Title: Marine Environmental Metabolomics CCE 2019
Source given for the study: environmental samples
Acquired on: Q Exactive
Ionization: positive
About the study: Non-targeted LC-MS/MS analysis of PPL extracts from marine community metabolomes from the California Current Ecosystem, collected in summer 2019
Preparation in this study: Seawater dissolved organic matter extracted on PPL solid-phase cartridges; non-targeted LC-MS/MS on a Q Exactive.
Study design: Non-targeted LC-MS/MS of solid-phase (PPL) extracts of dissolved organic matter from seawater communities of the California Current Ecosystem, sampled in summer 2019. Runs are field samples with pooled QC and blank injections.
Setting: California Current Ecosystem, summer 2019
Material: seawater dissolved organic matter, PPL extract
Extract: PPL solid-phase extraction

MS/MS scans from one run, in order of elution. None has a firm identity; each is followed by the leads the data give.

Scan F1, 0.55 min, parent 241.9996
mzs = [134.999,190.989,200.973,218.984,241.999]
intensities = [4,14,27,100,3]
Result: Likely inorganic or metal-containing ion. (p = 0.80)

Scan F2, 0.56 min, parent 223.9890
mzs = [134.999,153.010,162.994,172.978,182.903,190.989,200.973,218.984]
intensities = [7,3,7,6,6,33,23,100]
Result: Likely metal adduct ion. (p = 0.58)

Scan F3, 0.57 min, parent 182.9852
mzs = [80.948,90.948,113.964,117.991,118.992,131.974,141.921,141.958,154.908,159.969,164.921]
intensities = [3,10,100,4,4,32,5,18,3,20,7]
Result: Likely inorganic or metal-containing ion. (p = 0.80)

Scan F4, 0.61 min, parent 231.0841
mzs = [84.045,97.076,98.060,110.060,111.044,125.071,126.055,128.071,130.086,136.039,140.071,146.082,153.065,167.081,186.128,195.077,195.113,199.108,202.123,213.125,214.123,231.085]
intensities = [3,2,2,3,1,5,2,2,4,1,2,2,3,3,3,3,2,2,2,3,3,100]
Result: Fragments with one fitting formula: 140.071 C7H10NO2+, 128.071 C6H10NO2+, 126.055 C6H8NO2+, 125.071 C6H9N2O+, 110.060 C6H8NO+, 98.060 C5H8NO+, 97.076 C5H9N2+, 84.045 C4H6NO+. Commonly read as 84.045 (glutamate or glutamine fragment), though other structures fit.

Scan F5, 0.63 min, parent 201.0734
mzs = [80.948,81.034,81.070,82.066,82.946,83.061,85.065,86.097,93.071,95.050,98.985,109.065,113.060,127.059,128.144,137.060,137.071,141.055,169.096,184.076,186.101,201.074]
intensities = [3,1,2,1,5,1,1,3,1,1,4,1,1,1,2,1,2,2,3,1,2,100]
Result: Fragments with one fitting formula: 137.071 C7H9N2O+, 85.065 C5H9O+, 83.061 C4H7N2+, 82.066 C5H8N+.

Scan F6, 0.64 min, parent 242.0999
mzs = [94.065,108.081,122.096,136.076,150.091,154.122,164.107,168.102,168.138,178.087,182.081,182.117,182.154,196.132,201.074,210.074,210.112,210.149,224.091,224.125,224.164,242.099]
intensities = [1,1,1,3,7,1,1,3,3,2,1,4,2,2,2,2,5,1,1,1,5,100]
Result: Precursor loses H2O to 224.091, CH4O to 210.074.

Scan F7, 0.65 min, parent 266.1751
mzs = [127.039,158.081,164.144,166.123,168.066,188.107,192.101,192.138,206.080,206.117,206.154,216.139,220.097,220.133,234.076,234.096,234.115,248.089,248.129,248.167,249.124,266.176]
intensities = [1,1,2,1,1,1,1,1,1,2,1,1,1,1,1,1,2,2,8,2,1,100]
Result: Tentative composition C15H24NO3+.

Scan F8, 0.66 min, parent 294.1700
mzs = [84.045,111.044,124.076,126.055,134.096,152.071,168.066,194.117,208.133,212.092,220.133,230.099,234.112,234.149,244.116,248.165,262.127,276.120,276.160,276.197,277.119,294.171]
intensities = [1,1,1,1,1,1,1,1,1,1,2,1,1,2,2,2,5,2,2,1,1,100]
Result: Tentative composition C16H24NO4+. (p = 0.54).
Peak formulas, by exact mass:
294.171 C16H24NO4+ precursor
276.160 C16H22NO3+ (loss of H2O)
248.165 C15H22NO2+ (loss of CH2O2)
234.149 C14H20NO2+ (loss of C2H4O2)
212.092 C10H14NO4+ (loss of C6H10)
194.117 C11H16NO2+
168.066 C8H10NO3+
152.071 C8H10NO2+
134.096 C9H12N+
126.055 C6H8NO2+
124.076 C7H10NO+
111.044 C6H7O2+
84.045 C4H6NO+

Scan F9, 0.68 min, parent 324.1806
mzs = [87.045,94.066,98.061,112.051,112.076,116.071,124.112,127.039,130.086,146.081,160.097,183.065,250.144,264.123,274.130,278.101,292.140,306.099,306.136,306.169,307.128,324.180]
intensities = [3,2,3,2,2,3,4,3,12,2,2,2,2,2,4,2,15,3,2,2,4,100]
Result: Tentative composition C17H26NO5+. A better scan would help confirm this. (p = 0.80).
Peak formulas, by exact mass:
324.180 C17H26NO5+ precursor
264.123 C14H18NO4+ (loss of C3H8O)
250.144 C14H20NO3+ (loss of C3H6O2)
183.065 C9H11O4+
160.097 C7H14NO3+
146.081 C6H12NO3+
130.086 C6H12NO2+
127.039 C6H7O3+
124.112 C8H14N+
116.071 C5H10NO2+
112.076 C6H10NO+
98.061 C5H8NO+
94.066 C6H8N+
87.045 C4H7O2+

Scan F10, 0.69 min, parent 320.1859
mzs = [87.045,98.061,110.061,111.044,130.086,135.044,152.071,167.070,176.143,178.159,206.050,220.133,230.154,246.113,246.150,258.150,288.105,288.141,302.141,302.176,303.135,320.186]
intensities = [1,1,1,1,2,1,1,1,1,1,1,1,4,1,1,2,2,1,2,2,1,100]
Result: Tentative composition C18H26NO4+. (p = 0.67).
Peak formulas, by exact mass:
320.186 C18H26NO4+ precursor
302.176 C18H24NO3+ (loss of H2O)
258.150 C16H20NO2+ (loss of C2H6O2)
246.150 C15H20NO2+ (loss of C3H6O2)
246.113 C14H16NO3+ (loss of C4H10O)
230.154 C15H20NO+ (loss of C3H6O3)
220.133 C13H18NO2+
178.159 C12H20N+
167.070 C9H11O3+
152.071 C8H10NO2+
135.044 C8H7O2+
130.086 C6H12NO2+
111.044 C6H7O2+
110.061 C6H8NO+
98.061 C5H8NO+
87.045 C4H7O2+

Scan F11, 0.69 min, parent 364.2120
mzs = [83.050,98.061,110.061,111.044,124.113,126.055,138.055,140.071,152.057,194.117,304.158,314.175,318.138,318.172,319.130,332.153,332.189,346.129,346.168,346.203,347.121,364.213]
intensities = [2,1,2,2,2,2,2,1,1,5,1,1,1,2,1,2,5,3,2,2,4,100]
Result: Tentative composition C20H30NO5+.

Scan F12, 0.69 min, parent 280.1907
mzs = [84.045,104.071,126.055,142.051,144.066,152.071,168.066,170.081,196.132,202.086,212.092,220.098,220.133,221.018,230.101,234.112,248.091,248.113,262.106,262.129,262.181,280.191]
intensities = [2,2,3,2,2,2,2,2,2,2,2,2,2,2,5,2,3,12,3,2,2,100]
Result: Tentative composition C16H26NO3+. This ion alone may not settle the call.

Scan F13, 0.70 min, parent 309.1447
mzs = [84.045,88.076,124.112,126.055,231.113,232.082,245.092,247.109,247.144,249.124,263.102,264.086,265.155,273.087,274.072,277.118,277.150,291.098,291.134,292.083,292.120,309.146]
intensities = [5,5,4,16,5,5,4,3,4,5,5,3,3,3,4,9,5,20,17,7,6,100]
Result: The ion is C15H21N2O5+. (p = 0.99).
Peak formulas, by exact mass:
309.146 C15H21N2O5+ precursor
291.134 C15H19N2O4+ (loss of H2O)
265.155 C14H21N2O3+ (loss of CO2)
249.124 C13H17N2O3+ (loss of C2H4O2)
247.144 C14H19N2O2+ (loss of CH2O3)
247.109 C13H15N2O3+ (loss of C2H6O2)
245.092 C13H13N2O3+ (loss of C2H8O2)
231.113 C13H15N2O2+ (loss of C2H6O3)
126.055 C6H8NO2+
124.112 C8H14N+
88.076 C4H10NO+
84.045 C4H6NO+

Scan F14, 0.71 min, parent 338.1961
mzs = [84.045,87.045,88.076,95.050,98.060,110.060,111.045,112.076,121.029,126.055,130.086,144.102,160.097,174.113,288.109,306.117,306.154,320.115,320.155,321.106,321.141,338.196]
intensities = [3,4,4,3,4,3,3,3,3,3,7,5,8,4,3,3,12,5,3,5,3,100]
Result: Tentative composition C18H28NO5+. This ion alone may not settle the call. (p = 0.82).
Peak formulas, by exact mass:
338.196 C18H28NO5+ precursor
174.113 C8H16NO3+
160.097 C7H14NO3+
144.102 C7H14NO2+
130.086 C6H12NO2+
126.055 C6H8NO2+
121.029 C7H5O2+
112.076 C6H10NO+
111.045 C6H7O2+
110.060 C6H8NO+
98.060 C5H8NO+
95.050 C6H7O+
88.076 C4H10NO+
87.045 C4H7O2+
84.045 C4H6NO+

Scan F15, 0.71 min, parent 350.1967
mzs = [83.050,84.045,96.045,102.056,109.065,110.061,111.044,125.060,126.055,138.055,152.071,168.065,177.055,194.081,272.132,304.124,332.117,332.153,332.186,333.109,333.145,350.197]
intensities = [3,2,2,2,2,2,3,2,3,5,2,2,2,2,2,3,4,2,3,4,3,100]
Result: Tentative composition C19H28NO5+. (p = 0.57).
Peak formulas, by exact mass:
350.197 C19H28NO5+ precursor
332.186 C19H26NO4+ (loss of H2O)
194.081 C10H12NO3+
177.055 C10H9O3+
168.065 C8H10NO3+
152.071 C8H10NO2+
138.055 C7H8NO2+
126.055 C6H8NO2+
125.060 C7H9O2+
111.044 C6H7O2+
110.061 C6H8NO+
109.065 C7H9O+
102.056 C4H8NO2+
96.045 C5H6NO+
84.045 C4H6NO+
83.050 C5H7O+

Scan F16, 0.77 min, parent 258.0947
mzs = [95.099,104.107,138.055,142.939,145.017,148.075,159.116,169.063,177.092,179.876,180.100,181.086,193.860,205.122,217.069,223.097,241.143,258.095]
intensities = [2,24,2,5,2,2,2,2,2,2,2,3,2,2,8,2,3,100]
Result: [M+Na]+ of C9H17NO6; probably Methyl 2-acetamido-2-deoxy-glucopyranoside, COC1OC(CO)C(O)C(O)C1NC(C)=O or a near isomer. This ion alone may not settle the call. (p = 0.72).
Peak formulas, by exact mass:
258.095 C9H17NNaO6+ precursor
217.069 C7H14NaO6+ (loss of C2H3N)
180.100 C8H15NNaO2+ (loss of CH2O4)
138.055 C7H8NO2+
104.107 C5H14NO+

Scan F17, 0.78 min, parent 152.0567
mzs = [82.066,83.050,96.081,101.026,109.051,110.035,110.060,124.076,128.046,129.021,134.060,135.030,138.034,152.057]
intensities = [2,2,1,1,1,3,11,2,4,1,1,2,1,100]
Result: The ion is C5H6N5O+.

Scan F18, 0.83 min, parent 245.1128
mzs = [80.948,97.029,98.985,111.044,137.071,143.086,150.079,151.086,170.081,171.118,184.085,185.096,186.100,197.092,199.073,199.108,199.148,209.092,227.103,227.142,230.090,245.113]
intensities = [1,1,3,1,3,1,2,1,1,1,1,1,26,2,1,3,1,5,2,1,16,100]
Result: Likely Palythine, COC1=C(NCC(=O)O)CC(O)(CO)CC1=N (C10H16N2O5, [M+H]+). (p = 0.77).
Possible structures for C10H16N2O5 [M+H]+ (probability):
Palythine, COC1=C(NCC(=O)O)CC(O)(CO)CC1=N 0.77
something else 0.23
Peak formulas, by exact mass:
245.113 C10H17N2O5+ precursor
230.090 C9H14N2O5+•
227.103 C10H15N2O4+ (loss of H2O)
209.092 C10H13N2O3+ (loss of 2 H2O)
199.108 C9H15N2O3+ (loss of CH2O2)
197.092 C9H13N2O3+ (loss of CH4O2)
151.086 C8H11N2O+ (loss of C2H6O4)
137.071 C7H9N2O+

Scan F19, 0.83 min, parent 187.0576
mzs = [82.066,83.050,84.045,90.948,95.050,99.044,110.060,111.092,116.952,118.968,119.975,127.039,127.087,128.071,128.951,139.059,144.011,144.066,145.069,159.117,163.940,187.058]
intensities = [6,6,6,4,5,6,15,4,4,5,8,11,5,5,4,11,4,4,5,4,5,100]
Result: Tentative composition C6H12NaO5+. A better scan would help confirm this.

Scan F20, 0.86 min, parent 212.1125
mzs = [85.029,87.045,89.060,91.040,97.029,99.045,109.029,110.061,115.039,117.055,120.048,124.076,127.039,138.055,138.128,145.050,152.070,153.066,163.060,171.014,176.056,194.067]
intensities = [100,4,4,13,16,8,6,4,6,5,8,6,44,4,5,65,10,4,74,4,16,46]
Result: Tentatively Methyl beta-galactoside, COC1OC(CO)C(O)C(O)C1O or a related isomer (C7H14O6, [M+NH4]+). (p = 0.66).
Possible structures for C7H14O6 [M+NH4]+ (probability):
Methyl beta-galactoside, COC1OC(CO)C(O)C(O)C1O 0.66
Methyl alpha-glucofuranoside, COC1OC(C(O)CO)C(O)C1O 0.05
methyl alpha-fructofuranoside, COC1(CO)OC(CO)C(O)C1O 0.04
2-(hydroxymethyl)-5-methoxyoxane-3,4,5-triol, COC1(O)COC(CO)C(O)C1O 0.03
something else 0.22
Peak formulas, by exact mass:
163.060 C6H11O5+ (loss of CH7NO)
145.050 C6H9O4+ (loss of CH9NO2)
127.039 C6H7O3+ (loss of CH11NO3)
117.055 C5H9O3+ (loss of C2H9NO3)
115.039 C5H7O3+ (loss of C2H11NO3)
109.029 C6H5O2+
99.045 C5H7O2+
97.029 C5H5O2+
91.040 C3H7O3+
89.060 C4H9O2+
87.045 C4H7O2+
85.029 C4H5O2+

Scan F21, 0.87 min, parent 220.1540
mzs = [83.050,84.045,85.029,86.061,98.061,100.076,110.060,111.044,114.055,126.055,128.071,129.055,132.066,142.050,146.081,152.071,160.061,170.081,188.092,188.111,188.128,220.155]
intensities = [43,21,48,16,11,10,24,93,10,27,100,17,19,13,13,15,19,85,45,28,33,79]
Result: Likely formula C10H21NO4 ([M+H]+, ion C10H22NO4+).

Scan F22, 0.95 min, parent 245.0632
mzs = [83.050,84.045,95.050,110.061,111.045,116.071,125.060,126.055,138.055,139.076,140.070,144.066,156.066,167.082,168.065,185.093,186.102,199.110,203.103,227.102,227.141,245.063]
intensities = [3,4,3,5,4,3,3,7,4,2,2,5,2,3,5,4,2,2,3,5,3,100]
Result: Tentative composition C8H14NaO7+. This ion alone may not settle the call.
